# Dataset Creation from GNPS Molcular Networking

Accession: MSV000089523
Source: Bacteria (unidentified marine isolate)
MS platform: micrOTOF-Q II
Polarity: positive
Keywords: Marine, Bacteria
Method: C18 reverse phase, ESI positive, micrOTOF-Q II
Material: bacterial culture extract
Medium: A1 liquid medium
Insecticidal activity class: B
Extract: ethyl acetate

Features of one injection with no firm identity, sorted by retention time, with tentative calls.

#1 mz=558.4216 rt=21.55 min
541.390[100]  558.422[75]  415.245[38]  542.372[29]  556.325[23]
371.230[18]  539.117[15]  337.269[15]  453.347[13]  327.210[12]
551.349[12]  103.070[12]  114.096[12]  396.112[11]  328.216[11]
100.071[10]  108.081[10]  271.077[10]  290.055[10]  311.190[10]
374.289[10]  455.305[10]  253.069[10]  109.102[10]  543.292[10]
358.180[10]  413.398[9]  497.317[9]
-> Precursor loses NH3 to 541.390. Small ions: 109.102 C8H13+, 108.081 C7H10N+. Formula: undetermined. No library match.

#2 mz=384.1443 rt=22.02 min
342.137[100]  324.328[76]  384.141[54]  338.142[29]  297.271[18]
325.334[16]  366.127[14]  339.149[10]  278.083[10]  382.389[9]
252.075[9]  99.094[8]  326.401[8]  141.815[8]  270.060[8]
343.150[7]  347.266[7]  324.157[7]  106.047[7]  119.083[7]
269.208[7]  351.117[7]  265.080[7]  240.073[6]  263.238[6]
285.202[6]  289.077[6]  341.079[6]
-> Tentative composition C21H22NO6+. Much of the strong signal is not assigned to this ion.

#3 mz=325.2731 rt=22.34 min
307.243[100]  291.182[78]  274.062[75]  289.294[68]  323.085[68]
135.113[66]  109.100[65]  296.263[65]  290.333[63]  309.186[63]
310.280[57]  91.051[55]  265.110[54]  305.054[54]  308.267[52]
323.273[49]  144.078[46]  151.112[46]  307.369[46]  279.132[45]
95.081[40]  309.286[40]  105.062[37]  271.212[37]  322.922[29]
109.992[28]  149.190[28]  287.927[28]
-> Precursor loses HCl to 289.294. Small ions: 151.112 C10H15O+. Formula: undetermined. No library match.

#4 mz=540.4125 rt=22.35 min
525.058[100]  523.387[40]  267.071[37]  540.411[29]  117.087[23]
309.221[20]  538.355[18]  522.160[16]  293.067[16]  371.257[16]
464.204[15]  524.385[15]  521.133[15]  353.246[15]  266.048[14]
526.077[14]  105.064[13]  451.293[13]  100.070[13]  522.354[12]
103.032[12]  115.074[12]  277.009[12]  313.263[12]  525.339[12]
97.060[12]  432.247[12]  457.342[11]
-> Precursor loses NH3 to 523.387. Small ions: 105.064 C3H9N2O2+. Formula: undetermined. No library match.

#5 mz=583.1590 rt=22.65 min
285.076[100] [C16H13O5+]  297.075[54] [C17H13O5+]  583.157[20] [C33H27O10+ (precursor)]  287.089[16] [C16H15O5+]  286.077[12]
299.089[12] [C17H15O5+]  565.152[9] [C33H25O9+ (loss of H2O)]  298.077[9]  566.157[8]  267.063[8] [C16H11O4+]
279.071[7] [C10H15O9+]  569.088[5]  335.201[4]  280.084[4]  269.082[4]
315.021[3]  547.384[3]  288.083[3]  568.387[3]  551.194[3]
567.161[3]  109.071[3]  110.054[3]  251.056[3]  284.783[3]
143.092[2]  581.543[2]  563.184[2]
-> Tentative composition C33H27O10+.

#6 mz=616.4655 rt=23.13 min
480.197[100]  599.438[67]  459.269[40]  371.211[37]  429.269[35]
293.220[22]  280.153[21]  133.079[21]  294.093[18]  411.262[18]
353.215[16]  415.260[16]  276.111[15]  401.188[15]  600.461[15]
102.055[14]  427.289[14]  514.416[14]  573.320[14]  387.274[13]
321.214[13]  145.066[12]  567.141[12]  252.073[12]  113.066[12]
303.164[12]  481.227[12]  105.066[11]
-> Precursor loses NH3 to 599.438. Small ions: 102.055 C4H8NO2+. Formula: undetermined. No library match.

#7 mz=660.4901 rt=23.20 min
660.485[100] [C32H70NO12+ (precursor)]  643.456[52] [C32H67O12+ (loss of NH3)]  644.467[17]  503.307[6] [C22H47O12+]  291.236[5]
133.083[5]  599.428[4] [C30H63O11+ (loss of C2H7NO)]  273.240[4] [C16H33O3+]  645.470[4]  415.247[3]
327.208[3] [C25H27+]  658.366[3]  310.195[3]  600.421[3]  485.276[2]
293.074[2]  461.331[2]  371.204[2]  283.168[2]  539.387[2]
384.177[2]  398.311[2]  345.717[2]  423.324[2]  449.361[2]
90.061[1]  511.832[1]  648.355[1]
-> Tentatively CCCCCCCCCCOCCOCCOCCOCCOCCOCCOCCOCCOCCOCCOCCO or a related isomer (C32H66O12, [M+NH4]+).
Candidates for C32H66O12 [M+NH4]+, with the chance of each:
  CCCCCCCCCCOCCOCCOCCOCCOCCOCCOCCOCCOCCOCCOCCO (0.53)
  other (0.47)

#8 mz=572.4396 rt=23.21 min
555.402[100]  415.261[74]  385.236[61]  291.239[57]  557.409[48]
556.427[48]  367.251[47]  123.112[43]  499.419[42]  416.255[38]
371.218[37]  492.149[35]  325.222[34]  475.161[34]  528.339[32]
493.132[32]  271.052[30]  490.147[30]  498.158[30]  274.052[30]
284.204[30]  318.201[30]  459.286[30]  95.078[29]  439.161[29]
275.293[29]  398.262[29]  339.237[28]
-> Tentative composition C28H62NO10+. A better scan would help confirm this.

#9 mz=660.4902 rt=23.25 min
660.487[100] [C32H70NO12+ (precursor)]  643.457[49] [C32H67O12+ (loss of NH3)]  644.461[20]  503.304[6] [C22H47O12+]  645.455[6]
133.085[5] [C6H13O3+]  353.212[4]  309.193[3]  273.258[3] [C20H33+]  599.442[2]
423.329[2] [C22H47O7+]  577.110[2]  493.377[2]  398.253[2]  291.256[2]
397.240[1]  327.203[1]  265.166[1]  511.382[1]  500.275[1]
283.165[1]  504.295[1]  355.233[1]  406.315[1]  459.264[1]
644.734[1]  317.274[1]  407.255[1]
-> Tentative composition C32H70NO12+. Likely class: Organooxygen compounds.

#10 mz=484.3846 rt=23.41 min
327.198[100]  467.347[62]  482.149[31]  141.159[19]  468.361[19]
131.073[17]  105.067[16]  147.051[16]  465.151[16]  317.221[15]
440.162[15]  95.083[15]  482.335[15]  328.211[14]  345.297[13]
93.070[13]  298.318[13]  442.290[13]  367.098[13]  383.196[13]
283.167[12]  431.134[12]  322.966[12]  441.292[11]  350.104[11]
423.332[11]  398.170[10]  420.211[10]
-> Ion formula C24H54NO8+; adduct and structure open. A better scan would help confirm this.

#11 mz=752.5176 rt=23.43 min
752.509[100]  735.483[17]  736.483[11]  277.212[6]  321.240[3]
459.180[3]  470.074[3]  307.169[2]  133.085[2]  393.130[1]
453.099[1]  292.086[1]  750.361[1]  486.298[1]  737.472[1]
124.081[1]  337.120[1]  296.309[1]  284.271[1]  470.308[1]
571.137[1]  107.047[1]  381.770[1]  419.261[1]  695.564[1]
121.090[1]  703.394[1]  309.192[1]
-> Precursor loses NH3 to 735.483. Ranked ion formulas (unconfirmed): C38H74NO13+ (68% of fragment height). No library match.

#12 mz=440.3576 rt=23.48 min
283.172[100] [C12H27O7+]  423.329[29] [C22H47O7+ (loss of NH3)]  105.066[24]  438.422[11]  284.031[10]
177.127[9] [C12H17O+]  386.261[9]  133.077[9]  367.307[8]  424.310[8]
271.910[8]  279.183[8]  379.072[8]  325.165[7]  121.097[7]
293.116[7]  285.188[7]  277.220[7]  324.106[6]  410.127[6]
96.040[6]  369.263[6]  382.189[6]  278.057[6]  324.259[6]
332.794[6]  333.008[6]  287.110[6]
-> Tentative composition C22H50NO7+. The call may need more than this one scan.
Candidates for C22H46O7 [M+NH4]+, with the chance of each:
  CCCCCCCCCCOCCOCCOCCOCCOCCOCCO (0.26)
  CCCCCCCCC(C)OCCOCCOCCOCCOCCOCCO (in silico) (0.03)
  CCCCCC(CCC)COCCOCCOCCOCCOCCOCCO (0.03)
  other (0.68)

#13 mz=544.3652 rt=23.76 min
355.262[100] [C24H35O2+]  356.265[26]  373.273[22] [C24H37O3+]  544.358[11] [C32H50NO6+ (precursor)]  337.248[6] [C24H33O+]
374.274[6]  107.084[4]  357.260[4]  105.069[3]  145.097[3]
133.091[3]  119.085[2]  542.222[2]  319.242[2]  338.239[2]
292.064[1]  108.085[1]  491.301[1]  373.024[1]  95.082[1]
375.274[1]  279.240[1]  541.465[1]  135.135[1]  492.314[1]
93.066[1]  371.215[1]  355.065[1]
-> Ion C32H50NO6+, likely [M+NH4]+ of C32H46O6; structure open.

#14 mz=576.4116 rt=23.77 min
559.384[100] [C30H55O9+ (loss of NH3)]  576.405[77] [C30H58NO9+ (precursor)]  560.389[48]  447.258[48] [C22H39O9+]  277.214[32] [C18H29O2+]
321.237[15]  448.263[11]  573.408[8]  574.414[7]  322.246[6]
562.387[6] [C29H56NO9+ (loss of CH2)]  121.054[5]  479.395[5]  515.352[5] [C28H51O8+ (loss of C2H7NO)]  105.065[4]
359.192[4]  471.320[4]  373.293[4]  516.358[4]  561.402[4]
259.206[4]  365.287[4]  275.207[3]  326.140[3]  303.238[3]
260.210[3]  297.172[3]  397.235[3]
-> Tentatively Anapoe-X-114, CC(C)(C)CC(C)(C)c1ccc(OCCOCCOCCOCCOCCOCCOCCOCCO)cc1 (C30H54O9, [M+NH4]+).
Candidates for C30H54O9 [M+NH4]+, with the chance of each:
  Anapoe-X-114, CC(C)(C)CC(C)(C)c1ccc(OCCOCCOCCOCCOCCOCCOCCOCCO)cc1 (0.59)
  other (0.41)

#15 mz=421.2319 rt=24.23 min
421.233[100] [C18H39NaO7P+ (precursor)]  321.142[20] [C12H27NaO6P+]  324.298[4]  371.252[4]  369.252[3]
119.082[3]  322.152[3]  419.195[3]  327.243[3]  403.333[3]
387.295[3]  277.220[2]  275.174[2] [C12H29NaO3P+]  283.242[2]  373.185[2]
96.078[2]  341.074[2]  367.315[2]  302.093[2]  109.105[2]
385.313[2]  402.288[2]  277.078[2] [C9H19NaO6P+]  419.055[2]  404.324[2]
295.224[2] [C16H32NaO3+]  386.356[2]  388.200[2]
-> Tentatively Tri(butoxyethyl)phosphate, CCCCOCCOP(=O)(OCCOCCCC)OCCOCCCC (C18H39O7P, [M+Na]+).
Candidates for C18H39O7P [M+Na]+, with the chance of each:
  Tri(butoxyethyl)phosphate, CCCCOCCOP(=O)(OCCOCCCC)OCCOCCCC (0.58)
  other (0.42)

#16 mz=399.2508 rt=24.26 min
299.160[100] [C12H28O6P+]  98.982[23] [H4O4P+]  300.162[13]  399.249[8] [C18H40O7P+ (precursor)]  397.415[6]
125.000[5] [C2H6O4P+]  143.002[4]  199.079[3]  345.190[2]  117.072[2]
110.101[2]  329.118[2]  322.129[2]  277.203[2]  352.350[2]
101.098[2]  321.194[2]  255.149[2]  327.333[2]  355.213[1]
301.134[1]  292.202[1]  322.033[1]  102.061[1]  140.038[1]
297.733[1]  379.104[1]  321.090[1]
-> Tentatively Tri(butoxyethyl)phosphate, CCCCOCCOP(=O)(OCCOCCCC)OCCOCCCC (C18H39O7P, [M+H]+). Likely class: Organic phosphoric acids and derivatives.
Candidates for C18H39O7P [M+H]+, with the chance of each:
  Tri(butoxyethyl)phosphate, CCCCOCCOP(=O)(OCCOCCCC)OCCOCCCC (0.67)
  tris(pentoxymethyl) phosphate, CCCCCOCOP(=O)(OCOCCCCC)OCOCCCCC (0.05)
  other (0.28)

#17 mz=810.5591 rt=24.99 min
371.294[100] [C25H39O2+]  810.560[53] [C41H80NO14+ (precursor)]  372.291[18] [C24H38NO2+]  389.311[13]  794.537[12]
339.271[9]  291.232[6] [C19H31O2+]  793.528[6] [C41H77O14+ (loss of NH3)]  551.495[6] [C35H67O4+]  795.530[5]
309.186[4]  314.279[4]  390.297[4]  313.280[3]  115.070[3]
353.217[3]  289.223[3]  405.259[3]  387.249[3]  397.246[3]
121.058[3]  290.209[3]  161.135[2]  343.116[2]  612.535[2]
355.274[2]  109.108[2]  428.058[2]
-> Ion C41H80NO14+, likely [M+NH4]+ of C41H76O14; structure open. A better scan would help confirm this.
Candidates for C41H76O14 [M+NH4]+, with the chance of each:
  CCCCCCCCCc1ccc(OCCOCCOCCOCCOCCOCCOCCOCCOCCOCCOCCOCCOCCO)cc1 (0.37)
  CCC(C)CCC(CC)c1ccc(OCCOCCOCCOCCOCCOCCOCCOCCOCCOCCOCCOCCOCCO)cc1 (0.03)
  other (0.60)

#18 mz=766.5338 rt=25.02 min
766.531[100] [C39H76NO13+ (precursor)]  749.500[20] [C39H73O13+ (loss of NH3)]  750.504[11] [C38H72NO13+ (loss of CH4)]  133.088[3]  291.231[2] [C19H31O2+]
751.526[2]  441.264[2] [C20H41O10+]  335.262[2]  121.063[1] [C8H9O+]  397.241[1] [C18H37O9+]
280.156[1] [C15H22NO4+]  623.353[1]  343.138[1] [C16H23O8+]  309.188[1] [C14H29O7+]  423.290[1] [C21H43O8+]
752.502[1]  353.196[1] [C19H29O6+]  135.076[1]  117.086[1]  359.098[1]
371.283[1]  366.116[1]  485.296[1]  283.178[1]  315.184[1]
573.392[1]  764.509[1]  125.001[1]
-> Tentative composition C39H76NO13+.

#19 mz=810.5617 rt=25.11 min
810.554[100] [C41H80NO14+ (precursor)]  794.535[15]  793.535[13] [C41H77O14+ (loss of NH3)]  291.234[9]  795.539[5]
313.271[5] [C19H37O3+]  133.087[4] [C6H13O3+]  539.272[4] [C24H43O13+]  292.238[3]  551.495[2]
117.090[2] [C6H13O2+]  279.157[2] [C16H23O4+]  397.235[2] [C25H33O4+]  441.278[2]  119.076[2]
485.309[2]  552.524[2]  147.082[2]  465.268[2] [C22H41O10+]  663.436[2]
796.510[2]  319.257[1]  335.263[1]  92.059[1]  121.074[1]
540.279[1]  665.282[1]  336.237[1] [C16H34NO6+]
-> Ion C41H80NO14+, likely [M+NH4]+ of C41H76O14; structure open. A better scan would help confirm this.
Candidates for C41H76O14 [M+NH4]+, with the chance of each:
  CCCCCCCCCc1ccc(OCCOCCOCCOCCOCCOCCOCCOCCOCCOCCOCCOCCOCCO)cc1 (0.42)
  CCC(C)CCC(CC)c1ccc(OCCOCCOCCOCCOCCOCCOCCOCCOCCOCCOCCOCCOCCO)cc1 (0.03)
  other (0.55)
